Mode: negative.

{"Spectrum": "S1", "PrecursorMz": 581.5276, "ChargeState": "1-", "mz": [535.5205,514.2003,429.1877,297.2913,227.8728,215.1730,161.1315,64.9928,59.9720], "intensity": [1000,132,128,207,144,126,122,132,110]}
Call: Best ion formula, uncertain: C35H69N2O4-. Likely class: Fatty Acyls. (p = 0.80). Observed at 20.3 min. Energy setting: 30.
Annotated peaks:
  297.2913 C18H37N2O-
  535.5205 C34H67N2O2- (loss of CH2O2)

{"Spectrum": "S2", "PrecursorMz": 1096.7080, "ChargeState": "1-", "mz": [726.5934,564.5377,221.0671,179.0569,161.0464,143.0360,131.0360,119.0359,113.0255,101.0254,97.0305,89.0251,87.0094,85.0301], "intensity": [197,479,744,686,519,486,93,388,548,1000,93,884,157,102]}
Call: Fragments with one fitting formula: 89.0251 C3H5O3-, 87.0094 C3H3O3-, 85.0301 C4H5O2-. Formula: undetermined. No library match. Observed at 20.3 min. Energy setting: 30.

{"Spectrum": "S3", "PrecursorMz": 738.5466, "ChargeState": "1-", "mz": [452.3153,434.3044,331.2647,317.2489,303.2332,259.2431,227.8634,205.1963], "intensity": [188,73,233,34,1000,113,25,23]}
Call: Formula: undetermined. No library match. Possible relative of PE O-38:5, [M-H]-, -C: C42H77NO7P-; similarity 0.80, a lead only. Observed at 20.3 min. Energy setting: 30.

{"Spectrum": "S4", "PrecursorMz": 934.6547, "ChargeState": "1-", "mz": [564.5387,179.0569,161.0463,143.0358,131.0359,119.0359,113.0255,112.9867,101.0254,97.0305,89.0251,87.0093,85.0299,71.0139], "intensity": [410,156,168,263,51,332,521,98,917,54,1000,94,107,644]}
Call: Fragments with one fitting formula: 89.0251 C3H5O3-, 87.0093 C3H3O3-, 85.0299 C4H5O2-, 71.0139 C3H3O2-. Formula: undetermined. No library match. Observed at 20.4 min. Energy setting: 30.

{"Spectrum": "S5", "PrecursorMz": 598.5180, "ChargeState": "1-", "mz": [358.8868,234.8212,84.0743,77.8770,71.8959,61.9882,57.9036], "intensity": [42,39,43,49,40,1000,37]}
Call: Formula candidates: C39H68NO3- 0.19. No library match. Observed at 20.4 min. Energy setting: 30.

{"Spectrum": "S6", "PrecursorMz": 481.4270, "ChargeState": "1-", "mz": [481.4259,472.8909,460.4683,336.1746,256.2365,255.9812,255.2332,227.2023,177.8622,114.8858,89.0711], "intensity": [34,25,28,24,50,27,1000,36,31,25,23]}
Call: Likely formula C30H58O4 ([M-H]-, ion C30H57O4-). Likely class: Fatty Acyls. (p = 0.92). Observed at 20.5 min. Energy setting: 30.
Annotated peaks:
  255.2332 C16H31O2-
  481.4259 C30H57O4- (precursor)
Structure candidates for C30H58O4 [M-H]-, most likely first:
  3-hexadecanoyloxytetradecanoic acid, CCCCCCCCCCCCCCCC(=O)OC(CCCCCCCCCCC)CC(=O)O (17%)
  7-hexadecanoyloxytetradecanoic acid, CCCCCCCCCCCCCCCC(=O)OC(CCCCCCC)CCCCCC(=O)O (11%)
  6-hexadecanoyloxytetradecanoic acid, CCCCCCCCCCCCCCCC(=O)OC(CCCCCCCC)CCCCC(=O)O (9%)
  4-hexadecanoyloxytetradecanoic acid, CCCCCCCCCCCCCCCC(=O)OC(CCCCCCCCCC)CCC(=O)O (9%)
  10-hexadecanoyloxytetradecanoic acid, CCCCCCCCCCCCCCCC(=O)OC(CCCC)CCCCCCCCC(=O)O (9%)
  something else (45%)

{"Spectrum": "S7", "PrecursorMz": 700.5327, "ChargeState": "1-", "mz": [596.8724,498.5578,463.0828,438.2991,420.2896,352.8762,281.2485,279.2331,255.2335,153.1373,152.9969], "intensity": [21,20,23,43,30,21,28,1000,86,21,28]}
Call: Likely formula C39H76NO7P ([M-H]-, ion C39H75NO7P-). Likely class: Glycerophospholipids. (p = 0.97). Observed at 20.5 min. Energy setting: 30.
Annotated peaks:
  255.2335 C16H31O2-
  279.2331 C18H31O2-
  438.2991 C21H45NO6P-

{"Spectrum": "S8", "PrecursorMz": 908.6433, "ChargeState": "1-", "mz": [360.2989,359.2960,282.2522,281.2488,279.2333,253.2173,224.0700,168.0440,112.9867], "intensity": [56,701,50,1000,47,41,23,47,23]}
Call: Likely formula C50H90NO8P ([M+HCOO]-, ion C51H91NO10P-). Likely class: Glycerophospholipids. (p = 0.88). Observed at 20.7 min. Energy setting: 30.
Annotated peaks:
  168.0440 C4H11NO4P-
  253.2173 C16H29O2-
  279.2333 C18H31O2-
  281.2488 C18H33O2-
  359.2960 C24H39O2-

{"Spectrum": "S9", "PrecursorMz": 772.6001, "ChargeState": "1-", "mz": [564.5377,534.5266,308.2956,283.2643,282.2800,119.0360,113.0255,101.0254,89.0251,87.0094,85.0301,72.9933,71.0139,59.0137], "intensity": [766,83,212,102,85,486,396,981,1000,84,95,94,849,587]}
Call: Fragments with one fitting formula: 89.0251 C3H5O3-, 87.0094 C3H3O3-, 85.0301 C4H5O2-, 72.9933 C2HO3-, 71.0139 C3H3O2-, 59.0137 C2H3O2-. Formula: undetermined. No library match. Observed at 20.8 min. Energy setting: 30.

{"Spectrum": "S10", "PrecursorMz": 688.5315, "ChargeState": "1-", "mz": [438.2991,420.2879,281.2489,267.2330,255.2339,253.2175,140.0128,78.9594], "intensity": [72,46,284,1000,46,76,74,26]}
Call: Formula candidates: C38H75NO7P- 0.66. Assuming C38H75NO7P-: peaks explained: 438.2991 C21H45NO6P-, 420.2879 C21H43NO5P-, 281.2489 C18H33O2-, 267.2330 C17H31O2-, 255.2339 C16H31O2-, 253.2175 C16H29O2-, 140.0128 C2H7NO4P-. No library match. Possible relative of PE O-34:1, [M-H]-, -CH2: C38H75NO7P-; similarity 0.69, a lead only. Observed at 20.8 min. Energy setting: 30.

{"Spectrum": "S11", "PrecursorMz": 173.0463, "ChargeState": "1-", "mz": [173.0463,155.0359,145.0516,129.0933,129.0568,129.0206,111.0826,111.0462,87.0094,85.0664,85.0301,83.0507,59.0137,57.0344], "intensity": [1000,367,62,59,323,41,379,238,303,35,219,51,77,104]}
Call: Ion formula C7H9O5-; adduct and structure open. (p = 0.91). Observed at 20.9 min. Energy setting: 30.
Annotated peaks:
  57.0344 C3H5O-
  59.0137 C2H3O2-
  83.0507 C5H7O- (loss of C2H2O4)
  85.0301 C4H5O2- (loss of C3H4O3)
  85.0664 C5H9O- (loss of C2O4)
  87.0094 C3H3O3- (loss of C4H6O2)
  111.0462 C6H7O2- (loss of CH2O3)
  129.0568 C6H9O3- (loss of CO2)
  145.0516 C6H9O4- (loss of CO)
  155.0359 C7H7O4- (loss of H2O)
  173.0463 C7H9O5- (precursor)

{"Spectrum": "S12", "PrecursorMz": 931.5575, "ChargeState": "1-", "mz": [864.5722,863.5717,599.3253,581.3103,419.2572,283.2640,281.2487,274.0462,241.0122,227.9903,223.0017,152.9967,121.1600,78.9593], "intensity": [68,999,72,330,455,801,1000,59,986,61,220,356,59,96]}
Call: A weak lead: PI 36:1, C45H85O13P, [M-H+HCOONa]-. Another ion of the same compound would help confirm this. (p = 0.57). Observed at 20.9 min. Energy setting: 30.
Annotated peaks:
  78.9593 O3P-
  281.2487 C18H33O2-
  283.2640 C18H35O2-

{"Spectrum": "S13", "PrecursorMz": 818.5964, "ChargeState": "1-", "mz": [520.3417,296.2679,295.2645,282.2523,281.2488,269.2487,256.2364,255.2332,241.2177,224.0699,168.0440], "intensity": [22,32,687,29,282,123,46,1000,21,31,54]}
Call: A weak lead: PC 35:1, C43H84NO8P, [M+HCOO]-. (p = 0.55). Observed at 20.9 min. Energy setting: 30.
Annotated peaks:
  168.0440 C4H11NO4P-
  255.2332 C16H31O2-
  269.2487 C17H33O2-
  281.2488 C18H33O2-
  295.2645 C19H35O2-

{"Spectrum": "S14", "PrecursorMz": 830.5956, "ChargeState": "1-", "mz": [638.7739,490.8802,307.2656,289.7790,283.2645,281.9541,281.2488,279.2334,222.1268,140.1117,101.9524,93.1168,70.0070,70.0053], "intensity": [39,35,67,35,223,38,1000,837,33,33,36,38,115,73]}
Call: A weak lead: PC 36:2, C44H84NO8P, [M+HCOO]-. (p = 0.50). Observed at 20.9 min. Energy setting: 30.
Annotated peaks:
  279.2334 C18H31O2-
  281.2488 C18H33O2-
  283.2645 C18H35O2-
  307.2656 C20H35O2-

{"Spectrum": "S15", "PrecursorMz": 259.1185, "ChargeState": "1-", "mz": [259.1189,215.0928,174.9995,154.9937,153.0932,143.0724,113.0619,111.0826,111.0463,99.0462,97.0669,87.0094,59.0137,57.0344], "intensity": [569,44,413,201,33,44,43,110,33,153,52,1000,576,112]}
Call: Best ion formula, uncertain: C12H19O6-. (p = 0.82). Observed at 20.9 min. Energy setting: 30.
Annotated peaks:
  57.0344 C3H5O-
  59.0137 C2H3O2-
  87.0094 C3H3O3-
  97.0669 C6H9O-
  111.0826 C7H11O-
  113.0619 C6H9O2-
  143.0724 C7H11O3-
  215.0928 C10H15O5- (loss of C2H4O)
  259.1189 C12H19O6- (precursor)

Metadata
Organism: Homo sapiens
Instrument: Thermo Q Exactive Orbitrap
Material: pancreatic cancer cells
Extract: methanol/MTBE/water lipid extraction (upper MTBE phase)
Strain: MiaPaCa-2
This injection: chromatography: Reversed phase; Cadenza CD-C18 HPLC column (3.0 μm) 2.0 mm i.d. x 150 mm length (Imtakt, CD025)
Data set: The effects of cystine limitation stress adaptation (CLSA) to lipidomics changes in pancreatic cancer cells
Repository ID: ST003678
